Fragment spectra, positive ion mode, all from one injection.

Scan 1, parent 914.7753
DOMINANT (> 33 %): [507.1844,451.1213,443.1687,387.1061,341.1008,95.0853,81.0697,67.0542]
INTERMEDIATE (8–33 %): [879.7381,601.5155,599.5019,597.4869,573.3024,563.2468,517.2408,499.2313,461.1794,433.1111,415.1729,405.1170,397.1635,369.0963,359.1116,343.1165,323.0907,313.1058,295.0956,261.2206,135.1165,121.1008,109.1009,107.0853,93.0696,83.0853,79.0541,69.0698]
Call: The ion is C57H104NO7+. A better scan would help confirm this. Retention 608 s.
Fragment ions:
67.0542 C5H7+
69.0698 C5H9+
79.0541 C6H7+
81.0697 C6H9+
83.0853 C6H11+
93.0696 C7H9+
95.0853 C7H11+
107.0853 C8H11+
109.1009 C8H13+
121.1008 C9H13+
135.1165 C10H15+
261.2206 C18H29O+
295.0956 C18H15O4+
313.1058 C18H17O5+
597.4869 C39H65O4+
599.5019 C39H67O4+
601.5155 C39H69O4+
879.7381 C57H99O6+ (H2O + NH3 lost)

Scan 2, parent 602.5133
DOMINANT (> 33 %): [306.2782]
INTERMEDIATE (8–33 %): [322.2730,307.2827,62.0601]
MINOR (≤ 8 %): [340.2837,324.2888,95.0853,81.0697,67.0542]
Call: Ion formula probably C38H68NO4+. Retention 604 s.
Fragment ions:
62.0601 C2H8NO+
67.0542 C5H7+
81.0697 C6H9+
95.0853 C7H11+
306.2782 C20H36NO+
322.2730 C20H36NO2+
324.2888 C20H38NO2+
340.2837 C20H38NO3+

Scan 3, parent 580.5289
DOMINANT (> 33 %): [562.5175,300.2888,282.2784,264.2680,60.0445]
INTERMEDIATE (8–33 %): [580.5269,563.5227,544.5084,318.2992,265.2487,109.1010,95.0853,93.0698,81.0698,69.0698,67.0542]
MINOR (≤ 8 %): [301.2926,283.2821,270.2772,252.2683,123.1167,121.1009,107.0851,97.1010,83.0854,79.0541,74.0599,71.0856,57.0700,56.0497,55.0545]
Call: Tentatively the lipid Cer 36:2;O3 (C36H69NO4, [M+H]+). Retention 607 s.
Fragment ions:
55.0545 C4H7+
56.0497 C3H6N+
57.0700 C4H9+
60.0445 C2H6NO+
67.0542 C5H7+
69.0698 C5H9+
71.0856 C5H11+
74.0599 C3H8NO+
79.0541 C6H7+
81.0698 C6H9+
83.0854 C6H11+
93.0698 C7H9+
95.0853 C7H11+
97.1010 C7H13+
107.0851 C8H11+
109.1010 C8H13+
121.1009 C9H13+
123.1167 C9H15+
252.2683 C17H34N+
264.2680 C18H34N+
282.2784 C18H36NO+
300.2888 C18H38NO2+
318.2992 C18H40NO3+
544.5084 C36H66NO2+ (2 H2O lost)
562.5175 C36H68NO3+ (H2O lost)
580.5269 C36H70NO4+ precursor

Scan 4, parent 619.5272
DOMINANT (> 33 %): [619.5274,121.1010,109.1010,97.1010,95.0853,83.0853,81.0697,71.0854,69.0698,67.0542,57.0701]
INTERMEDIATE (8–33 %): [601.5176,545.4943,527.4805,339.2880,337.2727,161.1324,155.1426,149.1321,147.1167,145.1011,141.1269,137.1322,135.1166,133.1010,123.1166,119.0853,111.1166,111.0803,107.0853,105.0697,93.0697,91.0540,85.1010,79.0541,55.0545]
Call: Ion formula probably C39H71O5+. Retention 610 s.
Fragment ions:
55.0545 C4H7+
57.0701 C4H9+
67.0542 C5H7+
69.0698 C5H9+
71.0854 C5H11+
79.0541 C6H7+
81.0697 C6H9+
83.0853 C6H11+
85.1010 C6H13+
91.0540 C7H7+
93.0697 C7H9+
95.0853 C7H11+
97.1010 C7H13+
105.0697 C8H9+
107.0853 C8H11+
109.1010 C8H13+
111.0803 C7H11O+
111.1166 C8H15+
119.0853 C9H11+
121.1010 C9H13+
123.1166 C9H15+
133.1010 C10H13+
135.1166 C10H15+
137.1322 C10H17+
141.1269 C9H17O+
145.1011 C11H13+
147.1167 C11H15+
149.1321 C11H17+
155.1426 C10H19O+
161.1324 C12H17+
337.2727 C21H37O3+
339.2880 C21H39O3+
527.4805 C36H63O2+ (C3H8O3 lost)
601.5176 C39H69O4+ (H2O lost)
619.5274 C39H71O5+ precursor

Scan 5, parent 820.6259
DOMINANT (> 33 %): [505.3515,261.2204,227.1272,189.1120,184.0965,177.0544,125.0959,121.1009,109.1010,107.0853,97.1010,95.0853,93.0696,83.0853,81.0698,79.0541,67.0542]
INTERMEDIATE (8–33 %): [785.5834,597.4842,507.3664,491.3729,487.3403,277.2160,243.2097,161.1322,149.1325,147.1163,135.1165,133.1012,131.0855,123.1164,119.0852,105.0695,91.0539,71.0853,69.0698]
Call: Fragments with one fitting formula: 161.1322 C12H17+, 149.1325 C11H17+, 147.1163 C11H15+, 135.1165 C10H15+, 133.1012 C10H13+, 131.0855 C10H11+, 125.0959 C8H13O+, 123.1164 C9H15+, 121.1009 C9H13+, 119.0852 C9H11+, 109.1010 C8H13+, 107.0853 C8H11+, 105.0695 C8H9+, 97.1010 C7H13+, 95.0853 C7H11+, 93.0696 C7H9+, 91.0539 C7H7+, 83.0853 C6H11+, 81.0698 C6H9+, 79.0541 C6H7+, 71.0853 C5H11+, 69.0698 C5H9+, 67.0542 C5H7+. Often a marker: 91.0539 (benzyl or tropylium); isomers are possible. Retention 609 s.

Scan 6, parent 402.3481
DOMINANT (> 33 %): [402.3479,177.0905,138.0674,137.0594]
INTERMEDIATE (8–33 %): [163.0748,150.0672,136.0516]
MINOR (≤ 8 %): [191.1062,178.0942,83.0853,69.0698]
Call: Fragments with one fitting formula: 83.0853 C6H11+, 69.0698 C5H9+. Ranked ion formulas (unconfirmed): C23H49NO2P+, score 0.13. Retention 605 s.

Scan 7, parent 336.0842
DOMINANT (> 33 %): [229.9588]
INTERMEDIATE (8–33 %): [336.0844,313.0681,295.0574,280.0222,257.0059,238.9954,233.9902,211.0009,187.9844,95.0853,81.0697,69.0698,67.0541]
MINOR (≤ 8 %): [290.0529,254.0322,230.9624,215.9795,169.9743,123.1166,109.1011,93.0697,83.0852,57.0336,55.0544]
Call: Fragments with one fitting formula: 109.1011 C8H13+, 95.0853 C7H11+, 83.0852 C6H11+, 81.0697 C6H9+, 69.0698 C5H9+, 67.0541 C5H7+. Retention 604 s.

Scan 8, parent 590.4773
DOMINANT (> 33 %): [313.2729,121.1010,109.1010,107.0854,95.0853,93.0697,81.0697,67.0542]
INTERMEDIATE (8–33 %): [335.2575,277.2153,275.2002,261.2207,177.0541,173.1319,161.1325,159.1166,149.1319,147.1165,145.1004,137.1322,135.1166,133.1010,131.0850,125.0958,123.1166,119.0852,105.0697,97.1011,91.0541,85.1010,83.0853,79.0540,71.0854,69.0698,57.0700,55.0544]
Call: Ion formula probably C36H64NO5+. Retention 609 s.
Fragment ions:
55.0544 C4H7+
57.0700 C4H9+
67.0542 C5H7+
69.0698 C5H9+
71.0854 C5H11+
79.0540 C6H7+
81.0697 C6H9+
83.0853 C6H11+
85.1010 C6H13+
91.0541 C7H7+
93.0697 C7H9+
95.0853 C7H11+
97.1011 C7H13+
105.0697 C8H9+
107.0854 C8H11+
109.1010 C8H13+
119.0852 C9H11+
121.1010 C9H13+
123.1166 C9H15+
125.0958 C8H13O+
131.0850 C10H11+
133.1010 C10H13+
135.1166 C10H15+
137.1322 C10H17+
145.1004 C11H13+
147.1165 C11H15+
149.1319 C11H17+
159.1166 C12H15+
161.1325 C12H17+
173.1319 C13H17+
177.0541 C10H9O3+
261.2207 C18H29O+
275.2002 C18H27O2+
277.2153 C18H29O2+
313.2729 C19H37O3+
335.2575 C21H35O3+

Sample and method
Source: Alternaria
MS platform: Q Exactive
This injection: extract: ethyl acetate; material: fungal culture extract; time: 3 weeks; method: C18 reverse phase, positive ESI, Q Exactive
Dataset: Chemical and Genetic Fungal Diversity
